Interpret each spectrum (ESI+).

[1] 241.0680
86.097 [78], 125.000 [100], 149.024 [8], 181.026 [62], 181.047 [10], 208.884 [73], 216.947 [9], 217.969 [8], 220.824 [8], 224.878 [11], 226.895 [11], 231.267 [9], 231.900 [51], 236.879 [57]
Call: Losses from the precursor: C2H4O2 to 181.047. Retention time: 6.3 min.

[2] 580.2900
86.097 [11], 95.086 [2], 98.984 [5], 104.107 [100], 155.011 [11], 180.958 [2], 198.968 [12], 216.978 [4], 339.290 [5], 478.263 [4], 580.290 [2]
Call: Formula candidates: C28H47NNaO8S+, score 0.34. By mass alone: 104.107 C5H14NO+, 86.097 C5H12N+. Retention time: 6.3 min.

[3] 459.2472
57.070 [7] [C4H9+], 71.086 [4] [C5H11+], 81.070 [2] [C6H9+], 85.101 [2], 95.085 [4] [C7H11+], 109.101 [2], 146.982 [56] [C2H5NaO4P+], 176.992 [3] [C3H7NaO5P+], 219.806 [2], 313.274 [25] [C19H37O3+ (C2H4NaO4P lost)], 325.910 [2], 374.651 [2], 415.224 [2], 444.333 [2], 459.248 [100] [C21H41NaO7P+ precursor]
Call: Best ion formula, uncertain: C21H41NaO7P+. Class: Glycerophospholipids. Estimated probability 0.59. Retention time: 6.3 min.
Structure candidates for C21H41O7P [M+Na]+, most likely first: 0.12 CCCCCCCCCCCCCCCC(=O)OCC(O)COP1(=O)OCCO1 (in silico); 0.88 not listed

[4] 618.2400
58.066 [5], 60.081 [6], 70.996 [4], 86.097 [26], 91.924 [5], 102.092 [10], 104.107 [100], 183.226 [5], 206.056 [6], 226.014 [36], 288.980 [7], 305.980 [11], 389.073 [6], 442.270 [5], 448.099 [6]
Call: By mass alone: 104.107 C5H14NO+, 102.092 C5H12NO+, 86.097 C5H12N+, 60.081 C3H10N+, 58.066 C3H8N+. Retention time: 6.3 min.

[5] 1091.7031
70.898 [6], 86.097 [14] [C5H12N+], 104.107 [100] [C5H14NO+], 132.821 [7], 184.074 [57] [C5H15NO4P+], 546.356 [10], 627.118 [9], 692.366 [7], 1059.886 [10]
Call: Best ion formula, uncertain: C56H105N2O14P2+. Estimated probability 0.66. Retention time: 6.3 min.

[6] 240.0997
86.097 [66] [C5H12N+ (C3H7O5P lost)], 125.000 [66] [C2H6O4P+ (C6H13NO lost)], 132.994 [2], 135.915 [2], 181.026 [48] [C5H10O5P+ (C3H9N lost)], 197.128 [2], 240.100 [100] [C8H19NO5P+ precursor]
Call: [M]+ of C8H19NO5P; a weak lead is C[N+](C)(C)CCOP(=O)(O)OCCC=O or something close to it. Estimated probability 0.50. Retention time: 6.3 min.
Structure candidates, most likely first: 0.30 Glycero-3-phosphocholine, C[N+](C)(C)CCOP(=O)([O-])OCC(O)CO as [M+H-H2O]+; 0.21 C[N+](C)(C)CCOP(=O)(O)OCCC=O as [M]+; 0.06 C[N+](C)(C)CCOP(=O)([O-])OCC1CO1 as [M+H]+; 0.06 2-oxopropyl 2-(trimethylazaniumyl)ethyl phosphate, CC(=O)COP(=O)([O-])OCC[N+](C)(C)C as [M]+; 0.37 not listed

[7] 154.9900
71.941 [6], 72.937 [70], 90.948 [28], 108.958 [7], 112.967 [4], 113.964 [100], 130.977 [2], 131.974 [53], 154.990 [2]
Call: Likely inorganic or metal-containing ion. Estimated probability 0.80. Retention time: 6.4 min.

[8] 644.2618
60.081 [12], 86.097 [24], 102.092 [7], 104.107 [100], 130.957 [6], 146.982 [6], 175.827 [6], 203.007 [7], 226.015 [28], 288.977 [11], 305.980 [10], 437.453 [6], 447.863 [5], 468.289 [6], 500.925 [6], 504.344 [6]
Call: By mass alone: 104.107 C5H14NO+, 102.092 C5H12NO+, 86.097 C5H12N+, 60.081 C3H10N+. Retention time: 6.4 min.

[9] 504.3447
63.004 [2], 67.055 [3], 69.070 [3], 71.073 [5], 72.943 [3], 79.869 [3], 86.097 [100] [C5H12N+], 125.000 [28] [C2H6O4P+], 163.016 [34] [C5H8O4P+], 184.074 [6] [C5H15NO4P+], 345.237 [3], 445.273 [12] [C23H42O6P+ (C3H9N lost)], 456.369 [4], 504.345 [69] [C26H51NO6P+ precursor]
Call: Best ion formula, uncertain: C26H51NO6P+. Estimated probability 0.84. Retention time: 6.4 min.

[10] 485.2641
67.055 [3], 69.070 [5] [C5H9+], 95.086 [4] [C7H11+], 146.068 [2], 146.982 [73] [C2H5NaO4P+], 158.860 [3], 266.218 [3], 282.176 [3], 339.289 [19], 438.266 [3], 485.264 [100] [C23H43NaO7P+ precursor]
Call: Best ion formula, uncertain: C23H43NaO7P+. Estimated probability 0.61. Retention time: 6.4 min.
Structure candidates for C23H43O7P [M+Na]+, most likely first: 0.13 CCCCCCCCC=CCCCCCCCC(=O)OCC(O)COP1(=O)OCCO1 (in silico); 0.87 not listed

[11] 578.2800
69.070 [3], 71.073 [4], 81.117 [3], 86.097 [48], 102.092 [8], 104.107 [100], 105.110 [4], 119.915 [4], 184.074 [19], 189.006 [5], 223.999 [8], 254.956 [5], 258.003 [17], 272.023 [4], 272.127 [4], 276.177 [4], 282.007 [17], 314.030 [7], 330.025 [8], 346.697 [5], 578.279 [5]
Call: By mass alone: 104.107 C5H14NO+, 102.092 C5H12NO+, 86.097 C5H12N+. Retention time: 6.4 min.

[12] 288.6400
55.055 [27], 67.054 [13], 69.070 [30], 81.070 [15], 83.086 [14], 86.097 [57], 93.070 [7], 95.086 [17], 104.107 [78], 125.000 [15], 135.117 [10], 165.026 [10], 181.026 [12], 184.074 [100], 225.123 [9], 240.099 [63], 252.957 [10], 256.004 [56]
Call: By mass alone: 86.097 C5H12N+, 83.086 C6H11+, 81.070 C6H9+, 69.070 C5H9+, 67.054 C5H7+, 55.055 C4H7+. Retention time: 6.5 min.

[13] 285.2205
93.070 [100] [C7H9+ (C13H20O lost)], 95.086 [14] [C7H11+ (C13H18O lost)], 104.925 [7], 107.085 [9] [C8H11+ (C12H18O lost)], 115.964 [6], 116.972 [16], 119.085 [8] [C9H11+ (C11H18O lost)], 121.101 [86] [C9H13+ (C11H16O lost)], 134.945 [6], 135.988 [6], 145.102 [10] [C11H13+ (C9H16O lost)], 157.101 [8] [C12H13+ (C8H16O lost)], 159.117 [11] [C12H15+ (C8H14O lost)], 196.124 [7], 197.132 [7] [C15H17+ (C5H12O lost)], 233.900 [70], 238.879 [14], 261.894 [54], 285.221 [58] [C20H29O+ precursor]
Call: Best ion formula, uncertain: C20H29O+. Estimated probability 0.53. Retention time: 6.5 min.

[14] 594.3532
86.096 [10] [C5H12N+], 104.107 [100] [C5H14NO+], 146.982 [7] [C2H5NaO4P+], 390.796 [6], 535.281 [13] [C27H45NaO7P+ (C3H9N lost)]
Call: A weak lead: LPC 22:4, C30H54NO7P, [M+Na]+. Estimated probability 0.62. Retention time: 6.5 min.

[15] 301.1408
53.987 [2], 81.070 [7] [C6H9+], 121.102 [3] [C9H13+ (C7H9NaO4 lost)], 191.143 [12] [C13H19O+ (C3H3NaO3 lost)], 220.146 [5] [C14H20O2+•], 245.078 [3] [C12H14NaO4+ (C4H8 lost)], 301.141 [100] [C16H22NaO4+ precursor]
Call: Best ion formula, uncertain: C16H22NaO4+. This scan alone may not settle the call. Estimated probability 0.70. Retention time: 6.6 min.

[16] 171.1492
55.055 [3], 72.045 [73] [C3H6NO+ (C6H13N lost)], 83.086 [19] [C6H11+ (C3H8N2O lost)], 89.071 [98] [C3H9N2O+ (C6H10 lost)], 92.049 [2], 93.057 [3], 116.972 [10], 121.957 [3], 125.961 [2], 130.967 [3], 139.988 [2], 148.977 [9], 171.149 [100] [C9H19N2O+ precursor]
Call: [M+H]+ of C9H18N2O; best candidate, uncertain: 3-Cyclohexyl-1,1-dimethylurea, CN(C)C(=O)NC1CCCCC1. Estimated probability 0.59. Retention time: 6.6 min.
Structure candidates for C9H18N2O [M+H]+, most likely first: 0.59 3-Cyclohexyl-1,1-dimethylurea, CN(C)C(=O)NC1CCCCC1; 0.41 not listed

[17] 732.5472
70.065 [3], 87.044 [6] [C4H7O2+], 89.060 [100] [C4H9O2+], 133.086 [51] [C6H13O3+], 161.090 [4], 177.112 [15] [C8H17O4+]
Call: [M+NH4]+ of C36H74O13; a weak lead is CCCCCCCCCCCCOCCOCCOCCOCCOCCOCCOCCOCCOCCOCCOCCOCCO or something close to it. Estimated probability 0.59. Retention time: 6.7 min.
Structure candidates for C36H74O13 [M+NH4]+, most likely first: 0.59 CCCCCCCCCCCCOCCOCCOCCOCCOCCOCCOCCOCCOCCOCCOCCOCCO; 0.03 CCCCCCCCCCCCC(O)COCCOCCOCCOCCOCCOCCOCCOCCOCCOCCOCCO; 0.38 not listed

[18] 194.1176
58.066 [22] [C3H8N+ (C8H8O2 lost)], 107.049 [4] [C7H7O+ (C4H9NO lost)], 135.044 [70] [C8H7O2+ (C3H9N lost)], 136.048 [2], 194.118 [100] [C11H16NO2+ precursor]
Call: [M]+ of C11H16NO2; best candidate, uncertain: (4-carboxyphenyl)methyl-trimethylazanium, C[N+](C)(C)Cc1ccc(C(=O)O)cc1. Estimated probability 0.58. Retention time: 6.8 min.
Structure candidates for C11H16NO2 [M]+, most likely first: 0.58 (4-carboxyphenyl)methyl-trimethylazanium, C[N+](C)(C)Cc1ccc(C(=O)O)cc1; 0.06 (3-carboxyphenyl)methyl-trimethylazanium, C[N+](C)(C)Cc1cccc(C(=O)O)c1; 0.36 not listed

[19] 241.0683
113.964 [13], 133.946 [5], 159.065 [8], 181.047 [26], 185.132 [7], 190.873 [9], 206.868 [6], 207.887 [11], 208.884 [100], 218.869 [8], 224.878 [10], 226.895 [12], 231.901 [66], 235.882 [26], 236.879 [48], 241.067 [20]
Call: Ion formula C9H14NaO6+; adduct and structure open. Some main peaks are unassigned, so the spectrum may be mixed. Retention time: 6.8 min.

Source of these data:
Organism: Mus musculus
Mass spectrometer: Q Exactive
Material: liver
Extract: methanol-water (1:1)
Method: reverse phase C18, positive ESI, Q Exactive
Project: ABX 3D Mouse Plates 1-16
